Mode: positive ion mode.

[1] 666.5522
101.095/10.2[C6H13O+] 117.091/20.3[C6H13O2+] 145.123/100.0[C8H17O2+] 159.134/10.2 175.137/22.1 179.108/12.6[C11H15O2+] 202.165/11.6 217.136/10.2 219.189/11.9 239.174/11.2 283.157/10.2 286.936/10.5 289.236/48.8[C16H33O4+] 290.238/13.7 361.252/10.5 361.294/18.9[C20H41O5+] 426.401/11.2 433.346/15.1 563.384/11.2 649.522/38.9[C36H73O9+ (loss of NH3)] 650.513/14.4[C35H72NO9+ (loss of CH4)] 662.895/14.4 663.362/15.8 663.496/17.5 663.869/10.5 664.365/15.1 664.477/15.1 666.553/31.9[precursor]
Annotation: Best ion formula, uncertain: C36H76NO9+. This ion alone may not settle the call. Elutes at 470 s.

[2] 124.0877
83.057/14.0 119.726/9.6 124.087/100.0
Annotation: Ion formula C6H10N3+; adduct and structure open. This scan alone may not settle the call. Elutes at 519 s.

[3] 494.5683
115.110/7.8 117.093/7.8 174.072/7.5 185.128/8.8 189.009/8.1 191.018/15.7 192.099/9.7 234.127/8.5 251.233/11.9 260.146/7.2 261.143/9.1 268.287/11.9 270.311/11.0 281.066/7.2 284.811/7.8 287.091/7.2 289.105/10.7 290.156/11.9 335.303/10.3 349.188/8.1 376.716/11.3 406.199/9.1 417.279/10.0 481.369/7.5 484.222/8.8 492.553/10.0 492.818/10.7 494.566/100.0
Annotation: Best ion formula, uncertain: C34H72N+. This scan alone may not settle the call. Much of the strong signal is not assigned to this ion. Elutes at 565 s.

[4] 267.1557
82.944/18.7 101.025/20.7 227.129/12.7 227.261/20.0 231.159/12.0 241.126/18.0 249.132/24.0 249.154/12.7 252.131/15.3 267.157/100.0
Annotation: Best ion formula, uncertain: C15H23O4+. This scan alone may not settle the call. Elutes at 567 s.

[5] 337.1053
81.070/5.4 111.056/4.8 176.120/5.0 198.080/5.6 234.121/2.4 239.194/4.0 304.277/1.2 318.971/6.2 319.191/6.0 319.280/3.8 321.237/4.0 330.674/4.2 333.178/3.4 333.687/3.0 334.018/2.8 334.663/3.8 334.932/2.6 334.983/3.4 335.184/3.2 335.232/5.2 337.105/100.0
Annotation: Fragments with one fitting formula: 111.056 C5H7N2O+, 81.070 C6H9+. Elutes at 594 s.

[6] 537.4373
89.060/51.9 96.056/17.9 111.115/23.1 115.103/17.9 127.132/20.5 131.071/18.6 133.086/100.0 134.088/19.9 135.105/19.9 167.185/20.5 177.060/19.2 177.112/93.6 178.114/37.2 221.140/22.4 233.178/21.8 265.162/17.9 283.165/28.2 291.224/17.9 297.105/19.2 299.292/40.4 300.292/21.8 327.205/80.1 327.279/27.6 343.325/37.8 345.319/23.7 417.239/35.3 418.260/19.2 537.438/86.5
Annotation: Ion formula C29H61O8+; adduct and structure open. This scan alone may not settle the call. Elutes at 459 s.

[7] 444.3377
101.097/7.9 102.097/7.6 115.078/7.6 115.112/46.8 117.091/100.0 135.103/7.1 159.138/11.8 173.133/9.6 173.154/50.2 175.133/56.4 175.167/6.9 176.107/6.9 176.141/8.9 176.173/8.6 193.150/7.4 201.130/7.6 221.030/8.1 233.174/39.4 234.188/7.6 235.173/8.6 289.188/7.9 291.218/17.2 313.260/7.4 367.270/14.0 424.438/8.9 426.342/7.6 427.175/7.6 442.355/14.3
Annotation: Unassigned. Elutes at 468 s.

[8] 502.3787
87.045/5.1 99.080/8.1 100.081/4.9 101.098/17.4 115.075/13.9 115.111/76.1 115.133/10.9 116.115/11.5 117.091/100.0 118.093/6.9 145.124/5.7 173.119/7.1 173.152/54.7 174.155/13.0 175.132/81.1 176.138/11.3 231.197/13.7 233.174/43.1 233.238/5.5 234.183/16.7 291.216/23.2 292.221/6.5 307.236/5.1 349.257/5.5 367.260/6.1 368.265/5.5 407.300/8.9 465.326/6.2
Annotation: Fragments with one fitting formula: 87.045 C4H7O2+. Formula candidates: C27H52NO7+, score 0.09. Elutes at 489 s.

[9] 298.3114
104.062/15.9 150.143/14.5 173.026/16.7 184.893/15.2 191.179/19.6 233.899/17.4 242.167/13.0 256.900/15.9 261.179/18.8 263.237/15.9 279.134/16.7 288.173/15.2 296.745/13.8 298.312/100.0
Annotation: Best ion formula, uncertain: C19H40NO+. This scan alone may not settle the call. Much of the strong signal is not assigned to this ion. Elutes at 494 s.

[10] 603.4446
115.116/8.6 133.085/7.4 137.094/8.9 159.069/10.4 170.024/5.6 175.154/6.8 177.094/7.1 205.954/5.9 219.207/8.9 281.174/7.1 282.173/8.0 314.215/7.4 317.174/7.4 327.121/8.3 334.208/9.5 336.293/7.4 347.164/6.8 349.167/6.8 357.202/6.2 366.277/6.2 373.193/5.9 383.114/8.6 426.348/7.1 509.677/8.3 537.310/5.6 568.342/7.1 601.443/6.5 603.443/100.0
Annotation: Ion formula C31H64NaO9+; adduct and structure open. This ion alone may not settle the call. Elutes at 460 s.

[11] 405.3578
87.045/6.9[C4H7O2+] 89.060/26.2 97.102/5.2[C7H13+] 107.072/4.0[C4H11O3+] 108.082/5.2 111.111/4.5 113.127/4.5 117.099/5.0 133.084/18.7 136.102/5.4 139.149/4.7[C10H19+] 141.164/4.2[C10H21+] 142.165/7.1 150.954/4.2 151.092/4.9 152.099/4.3 177.113/14.9 178.118/5.5 189.001/4.3 195.123/91.2[C8H19O5+] 196.125/8.3 204.986/4.2 299.264/4.0 299.297/8.0[C19H39O2+ (loss of C4H10O3)] 317.297/8.8 341.204/6.2 379.159/4.0 405.356/100.0[precursor]
Annotation: [M+H]+ of C23H48O5; a weak lead is 2-[2-[2-(2-pentadecoxyethoxy)ethoxy]ethoxy]ethanol, CCCCCCCCCCCCCCCOCCOCCOCCOCCO or something close to it. Likely class: Organooxygen compounds. Elutes at 462 s.
Candidates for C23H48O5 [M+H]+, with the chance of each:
- 2-[2-[2-(2-pentadecoxyethoxy)ethoxy]ethoxy]ethanol, CCCCCCCCCCCCCCCOCCOCCOCCOCCO, p=0.61
- not listed, p=0.39

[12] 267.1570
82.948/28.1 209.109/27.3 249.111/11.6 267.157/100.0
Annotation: Best ion formula, uncertain: C13H24NaO4+. This scan alone may not settle the call. Elutes at 591 s.

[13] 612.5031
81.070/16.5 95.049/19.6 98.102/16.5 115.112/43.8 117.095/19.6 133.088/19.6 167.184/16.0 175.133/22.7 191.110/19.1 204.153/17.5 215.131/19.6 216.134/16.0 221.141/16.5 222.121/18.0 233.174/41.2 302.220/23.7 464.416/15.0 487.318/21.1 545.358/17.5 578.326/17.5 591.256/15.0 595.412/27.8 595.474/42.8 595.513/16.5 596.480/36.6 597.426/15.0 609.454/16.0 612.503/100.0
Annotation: Best ion formula, uncertain: C32H70NO9+. This scan alone may not settle the call. Elutes at 475 s.

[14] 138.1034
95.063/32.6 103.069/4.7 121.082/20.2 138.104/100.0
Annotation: Best ion formula, uncertain: C7H12N3+. This scan alone may not settle the call. Elutes at 597 s.

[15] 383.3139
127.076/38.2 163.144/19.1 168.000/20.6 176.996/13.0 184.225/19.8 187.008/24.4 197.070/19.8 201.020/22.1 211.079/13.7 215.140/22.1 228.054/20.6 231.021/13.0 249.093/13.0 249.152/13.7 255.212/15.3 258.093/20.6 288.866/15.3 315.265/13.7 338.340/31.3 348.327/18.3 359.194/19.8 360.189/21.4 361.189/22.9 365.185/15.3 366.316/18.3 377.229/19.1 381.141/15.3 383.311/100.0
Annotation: Best ion formula, uncertain: C21H44NaO4+. This ion alone may not settle the call. Much of the strong signal is not assigned to this ion. Elutes at 465 s.

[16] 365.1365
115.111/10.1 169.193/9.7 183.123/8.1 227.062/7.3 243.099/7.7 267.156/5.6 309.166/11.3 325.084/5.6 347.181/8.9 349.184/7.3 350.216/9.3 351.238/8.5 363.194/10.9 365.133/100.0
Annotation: Best ion formula, uncertain: C20H22NaO5+. This ion alone may not settle the call. Elutes at 559 s.

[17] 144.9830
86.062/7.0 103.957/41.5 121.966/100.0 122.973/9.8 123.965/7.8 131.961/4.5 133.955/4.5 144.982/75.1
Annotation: Reads as inorganic or metal-containing ion. Elutes at 598 s.

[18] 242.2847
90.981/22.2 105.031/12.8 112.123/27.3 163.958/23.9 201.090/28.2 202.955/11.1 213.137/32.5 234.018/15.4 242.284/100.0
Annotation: Best ion formula, uncertain: C16H36N+. This scan alone may not settle the call. Elutes at 598 s.

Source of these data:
Organism or sample type: Homo sapiens
MS platform: maXis
Method: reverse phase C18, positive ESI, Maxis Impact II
Time: Week 11
Clinical group: healthy
Material: skin swab, upper back
Data set: Lululemon clothes study
Tags: clothes, beauty
